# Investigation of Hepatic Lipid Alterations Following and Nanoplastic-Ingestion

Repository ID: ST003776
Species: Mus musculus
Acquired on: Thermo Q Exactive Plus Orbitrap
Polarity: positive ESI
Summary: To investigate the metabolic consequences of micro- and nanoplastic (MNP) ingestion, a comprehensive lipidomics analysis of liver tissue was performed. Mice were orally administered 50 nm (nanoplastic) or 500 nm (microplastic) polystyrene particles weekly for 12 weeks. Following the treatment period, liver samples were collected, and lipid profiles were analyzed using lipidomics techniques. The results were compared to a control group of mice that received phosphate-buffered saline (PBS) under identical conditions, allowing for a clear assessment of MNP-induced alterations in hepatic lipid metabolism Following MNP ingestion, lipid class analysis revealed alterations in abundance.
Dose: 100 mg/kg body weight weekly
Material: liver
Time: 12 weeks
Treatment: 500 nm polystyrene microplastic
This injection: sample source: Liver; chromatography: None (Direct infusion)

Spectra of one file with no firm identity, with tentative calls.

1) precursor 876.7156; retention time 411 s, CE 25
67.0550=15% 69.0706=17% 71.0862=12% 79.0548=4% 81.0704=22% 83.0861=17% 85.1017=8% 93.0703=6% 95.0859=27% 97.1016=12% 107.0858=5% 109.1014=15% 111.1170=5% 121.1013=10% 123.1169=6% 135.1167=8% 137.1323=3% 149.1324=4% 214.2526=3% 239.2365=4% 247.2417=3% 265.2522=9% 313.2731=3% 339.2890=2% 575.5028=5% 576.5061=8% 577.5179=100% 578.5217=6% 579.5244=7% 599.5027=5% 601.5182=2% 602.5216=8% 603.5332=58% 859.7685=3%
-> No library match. Formula: undetermined. Low-mass fragments fit 97.1016 C7H13+, 95.0859 C7H11+, 85.1017 C6H13+, 83.0861 C6H11+, 81.0704 C6H9+, 71.0862 C5H11+, 69.0706 C5H9+, 67.0550 C5H7+.

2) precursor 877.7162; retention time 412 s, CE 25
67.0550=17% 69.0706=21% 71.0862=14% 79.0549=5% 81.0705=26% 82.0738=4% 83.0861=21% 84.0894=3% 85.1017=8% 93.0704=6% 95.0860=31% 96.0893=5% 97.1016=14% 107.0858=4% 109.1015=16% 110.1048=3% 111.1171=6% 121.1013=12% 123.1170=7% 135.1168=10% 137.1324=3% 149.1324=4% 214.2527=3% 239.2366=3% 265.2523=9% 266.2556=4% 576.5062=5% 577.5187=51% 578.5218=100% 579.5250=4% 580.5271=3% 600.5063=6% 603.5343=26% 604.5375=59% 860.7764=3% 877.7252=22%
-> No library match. Formula: undetermined. Low-mass fragments fit 109.1015 C8H13+, 97.1016 C7H13+, 95.0860 C7H11+, 83.0861 C6H11+, 81.0705 C6H9+, 71.0862 C5H11+, 69.0706 C5H9+, 67.0550 C5H7+.

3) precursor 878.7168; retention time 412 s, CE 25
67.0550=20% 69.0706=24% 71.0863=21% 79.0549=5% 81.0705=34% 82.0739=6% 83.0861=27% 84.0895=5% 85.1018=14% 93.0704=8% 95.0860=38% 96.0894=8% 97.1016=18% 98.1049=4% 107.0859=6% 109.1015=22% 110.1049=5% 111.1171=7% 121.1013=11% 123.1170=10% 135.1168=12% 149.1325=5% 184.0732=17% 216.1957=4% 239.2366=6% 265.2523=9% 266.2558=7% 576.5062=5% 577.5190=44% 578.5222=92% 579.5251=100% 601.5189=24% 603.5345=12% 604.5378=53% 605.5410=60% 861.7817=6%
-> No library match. Formula: undetermined. Low-mass fragments fit 109.1015 C8H13+, 97.1016 C7H13+, 95.0860 C7H11+, 83.0861 C6H11+, 81.0705 C6H9+, 71.0863 C5H11+, 69.0706 C5H9+, 67.0550 C5H7+.

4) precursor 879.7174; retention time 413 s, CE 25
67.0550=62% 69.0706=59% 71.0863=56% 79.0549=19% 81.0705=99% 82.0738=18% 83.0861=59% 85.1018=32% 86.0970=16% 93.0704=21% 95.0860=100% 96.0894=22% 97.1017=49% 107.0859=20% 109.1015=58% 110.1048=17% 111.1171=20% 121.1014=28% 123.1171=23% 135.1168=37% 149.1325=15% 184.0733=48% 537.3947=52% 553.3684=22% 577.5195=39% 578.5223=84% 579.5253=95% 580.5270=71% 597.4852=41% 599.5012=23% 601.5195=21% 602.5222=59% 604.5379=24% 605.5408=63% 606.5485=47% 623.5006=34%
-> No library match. Formula: undetermined. Low-mass fragments fit 109.1015 C8H13+, 97.1017 C7H13+, 95.0860 C7H11+, 83.0861 C6H11+, 81.0705 C6H9+, 71.0863 C5H11+, 69.0706 C5H9+, 67.0550 C5H7+.

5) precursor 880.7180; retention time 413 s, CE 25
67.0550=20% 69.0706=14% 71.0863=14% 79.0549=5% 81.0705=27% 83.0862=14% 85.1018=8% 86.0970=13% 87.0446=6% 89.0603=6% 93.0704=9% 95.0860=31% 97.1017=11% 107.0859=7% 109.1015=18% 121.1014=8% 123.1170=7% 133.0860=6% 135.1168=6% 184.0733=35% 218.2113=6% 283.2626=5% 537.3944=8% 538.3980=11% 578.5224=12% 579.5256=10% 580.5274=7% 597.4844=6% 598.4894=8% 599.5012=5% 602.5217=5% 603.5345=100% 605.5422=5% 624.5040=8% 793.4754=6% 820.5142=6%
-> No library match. Formula: undetermined. Low-mass fragments fit 109.1015 C8H13+, 95.0860 C7H11+, 86.0970 C5H12N+, 83.0862 C6H11+, 81.0705 C6H9+, 71.0863 C5H11+, 69.0706 C5H9+, 67.0550 C5H7+.

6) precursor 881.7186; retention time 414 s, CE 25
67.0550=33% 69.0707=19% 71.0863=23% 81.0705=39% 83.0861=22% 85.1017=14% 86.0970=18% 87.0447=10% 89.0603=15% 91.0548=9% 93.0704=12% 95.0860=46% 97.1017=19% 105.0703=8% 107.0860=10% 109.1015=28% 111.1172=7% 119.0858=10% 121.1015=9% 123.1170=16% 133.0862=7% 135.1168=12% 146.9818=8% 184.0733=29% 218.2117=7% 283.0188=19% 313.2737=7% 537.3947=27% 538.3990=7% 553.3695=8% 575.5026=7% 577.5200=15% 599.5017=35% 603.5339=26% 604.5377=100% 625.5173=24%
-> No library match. Formula: undetermined. Low-mass fragments fit 109.1015 C8H13+, 97.1017 C7H13+, 95.0860 C7H11+, 83.0861 C6H11+, 81.0705 C6H9+, 71.0863 C5H11+, 69.0707 C5H9+, 67.0550 C5H7+.

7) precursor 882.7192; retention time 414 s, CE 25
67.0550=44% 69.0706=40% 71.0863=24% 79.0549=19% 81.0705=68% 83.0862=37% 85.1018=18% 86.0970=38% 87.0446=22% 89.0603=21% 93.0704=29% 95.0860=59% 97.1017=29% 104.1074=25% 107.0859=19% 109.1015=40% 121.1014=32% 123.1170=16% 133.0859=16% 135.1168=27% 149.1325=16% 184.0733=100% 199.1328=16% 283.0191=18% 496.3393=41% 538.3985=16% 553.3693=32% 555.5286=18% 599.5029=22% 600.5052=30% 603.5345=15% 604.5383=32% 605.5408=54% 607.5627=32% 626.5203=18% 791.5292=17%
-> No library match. Formula: undetermined. Low-mass fragments fit 109.1015 C8H13+, 97.1017 C7H13+, 95.0860 C7H11+, 86.0970 C5H12N+, 83.0862 C6H11+, 81.0705 C6H9+, 69.0706 C5H9+, 67.0550 C5H7+.

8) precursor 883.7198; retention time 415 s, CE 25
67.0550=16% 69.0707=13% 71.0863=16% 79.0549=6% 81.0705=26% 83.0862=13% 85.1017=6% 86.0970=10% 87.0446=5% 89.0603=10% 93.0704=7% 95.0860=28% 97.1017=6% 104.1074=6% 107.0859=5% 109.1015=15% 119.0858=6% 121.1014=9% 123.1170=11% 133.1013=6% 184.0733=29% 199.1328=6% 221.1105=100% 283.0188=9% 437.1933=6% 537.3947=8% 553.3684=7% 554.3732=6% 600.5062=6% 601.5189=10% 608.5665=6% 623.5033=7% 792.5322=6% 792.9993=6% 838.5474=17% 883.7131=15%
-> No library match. Formula: undetermined. Low-mass fragments fit 109.1015 C8H13+, 95.0860 C7H11+, 86.0970 C5H12N+, 83.0862 C6H11+, 81.0705 C6H9+, 71.0863 C5H11+, 69.0707 C5H9+, 67.0550 C5H7+.

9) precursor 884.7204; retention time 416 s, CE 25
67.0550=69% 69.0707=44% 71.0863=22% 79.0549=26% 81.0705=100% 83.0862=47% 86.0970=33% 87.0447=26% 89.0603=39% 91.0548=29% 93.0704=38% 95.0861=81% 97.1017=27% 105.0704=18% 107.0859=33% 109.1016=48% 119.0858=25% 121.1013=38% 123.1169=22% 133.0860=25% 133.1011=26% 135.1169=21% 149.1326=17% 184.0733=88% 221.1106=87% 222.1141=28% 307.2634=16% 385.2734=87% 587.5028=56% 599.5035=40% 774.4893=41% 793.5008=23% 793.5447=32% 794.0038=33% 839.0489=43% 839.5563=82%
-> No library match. Formula: undetermined. Low-mass fragments fit 109.1016 C8H13+, 95.0861 C7H11+, 93.0704 C7H9+, 89.0603 C4H9O2+, 83.0862 C6H11+, 81.0705 C6H9+, 69.0707 C5H9+, 67.0550 C5H7+.

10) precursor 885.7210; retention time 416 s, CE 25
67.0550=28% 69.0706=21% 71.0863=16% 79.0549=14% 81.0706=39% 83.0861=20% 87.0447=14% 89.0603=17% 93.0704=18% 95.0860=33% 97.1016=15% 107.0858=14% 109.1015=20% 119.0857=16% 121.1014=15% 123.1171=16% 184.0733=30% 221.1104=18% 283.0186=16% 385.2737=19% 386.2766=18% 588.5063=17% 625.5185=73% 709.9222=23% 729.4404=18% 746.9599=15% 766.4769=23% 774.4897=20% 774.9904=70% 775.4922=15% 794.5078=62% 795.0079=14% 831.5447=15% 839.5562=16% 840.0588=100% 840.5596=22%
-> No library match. Formula: undetermined. Low-mass fragments fit 109.1015 C8H13+, 95.0860 C7H11+, 93.0704 C7H9+, 89.0603 C4H9O2+, 83.0861 C6H11+, 81.0706 C6H9+, 69.0706 C5H9+, 67.0550 C5H7+.

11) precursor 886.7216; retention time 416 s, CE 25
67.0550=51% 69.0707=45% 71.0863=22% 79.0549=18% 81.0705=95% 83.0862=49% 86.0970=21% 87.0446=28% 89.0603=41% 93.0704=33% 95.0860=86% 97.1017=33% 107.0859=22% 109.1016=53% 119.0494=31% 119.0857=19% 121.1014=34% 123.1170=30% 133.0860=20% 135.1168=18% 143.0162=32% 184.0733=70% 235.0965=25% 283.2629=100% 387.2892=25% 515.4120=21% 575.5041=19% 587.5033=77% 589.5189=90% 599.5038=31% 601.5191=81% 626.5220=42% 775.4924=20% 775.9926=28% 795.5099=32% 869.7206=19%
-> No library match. Formula: undetermined. Low-mass fragments fit 109.1016 C8H13+, 97.1017 C7H13+, 95.0860 C7H11+, 89.0603 C4H9O2+, 83.0862 C6H11+, 81.0705 C6H9+, 69.0707 C5H9+, 67.0550 C5H7+.

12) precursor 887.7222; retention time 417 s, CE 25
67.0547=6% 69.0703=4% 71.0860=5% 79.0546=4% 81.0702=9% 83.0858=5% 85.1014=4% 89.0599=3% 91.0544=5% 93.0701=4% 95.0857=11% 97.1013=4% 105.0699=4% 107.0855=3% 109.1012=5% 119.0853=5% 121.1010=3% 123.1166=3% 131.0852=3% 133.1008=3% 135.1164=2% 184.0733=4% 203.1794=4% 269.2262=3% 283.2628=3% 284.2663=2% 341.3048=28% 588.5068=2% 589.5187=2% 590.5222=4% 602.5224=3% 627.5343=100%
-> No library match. Formula: undetermined. Low-mass fragments fit 91.0544 C7H7+, 81.0702 C6H9+, 71.0860 C5H11+, 67.0547 C5H7+.

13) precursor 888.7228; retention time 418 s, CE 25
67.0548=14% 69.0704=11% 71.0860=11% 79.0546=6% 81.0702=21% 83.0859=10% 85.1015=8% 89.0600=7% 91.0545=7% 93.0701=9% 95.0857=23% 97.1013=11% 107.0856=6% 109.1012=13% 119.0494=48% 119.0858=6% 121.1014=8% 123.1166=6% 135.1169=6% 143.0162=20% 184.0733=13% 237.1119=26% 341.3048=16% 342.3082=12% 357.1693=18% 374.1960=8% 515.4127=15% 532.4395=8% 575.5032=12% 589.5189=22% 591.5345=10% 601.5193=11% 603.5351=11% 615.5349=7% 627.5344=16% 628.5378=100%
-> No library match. Formula: undetermined. Low-mass fragments fit 95.0857 C7H11+, 93.0701 C7H9+, 85.1015 C6H13+, 83.0859 C6H11+, 81.0702 C6H9+, 71.0860 C5H11+, 69.0704 C5H9+, 67.0548 C5H7+.

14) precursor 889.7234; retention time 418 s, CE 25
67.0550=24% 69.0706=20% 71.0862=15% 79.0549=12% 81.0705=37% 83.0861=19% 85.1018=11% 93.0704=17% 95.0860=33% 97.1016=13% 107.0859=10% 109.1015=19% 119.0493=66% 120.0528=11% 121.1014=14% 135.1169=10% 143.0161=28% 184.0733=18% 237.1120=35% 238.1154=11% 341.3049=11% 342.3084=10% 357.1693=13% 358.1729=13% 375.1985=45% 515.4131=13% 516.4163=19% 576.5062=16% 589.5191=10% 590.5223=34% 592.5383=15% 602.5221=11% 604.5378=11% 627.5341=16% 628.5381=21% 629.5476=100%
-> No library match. Formula: undetermined. Low-mass fragments fit 109.1015 C8H13+, 95.0860 C7H11+, 93.0704 C7H9+, 83.0861 C6H11+, 81.0705 C6H9+, 71.0862 C5H11+, 69.0706 C5H9+, 67.0550 C5H7+.

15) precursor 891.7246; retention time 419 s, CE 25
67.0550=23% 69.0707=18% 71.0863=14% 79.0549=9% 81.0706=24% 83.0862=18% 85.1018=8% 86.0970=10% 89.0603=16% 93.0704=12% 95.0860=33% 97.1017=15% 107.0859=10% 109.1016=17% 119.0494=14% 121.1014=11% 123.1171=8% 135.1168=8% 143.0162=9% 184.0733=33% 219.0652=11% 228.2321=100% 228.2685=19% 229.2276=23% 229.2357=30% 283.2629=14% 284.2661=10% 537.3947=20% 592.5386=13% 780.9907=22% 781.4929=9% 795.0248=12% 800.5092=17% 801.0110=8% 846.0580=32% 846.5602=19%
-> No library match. Formula: undetermined. Low-mass fragments fit 109.1016 C8H13+, 97.1017 C7H13+, 95.0860 C7H11+, 89.0603 C4H9O2+, 83.0862 C6H11+, 81.0706 C6H9+, 69.0707 C5H9+, 67.0550 C5H7+.
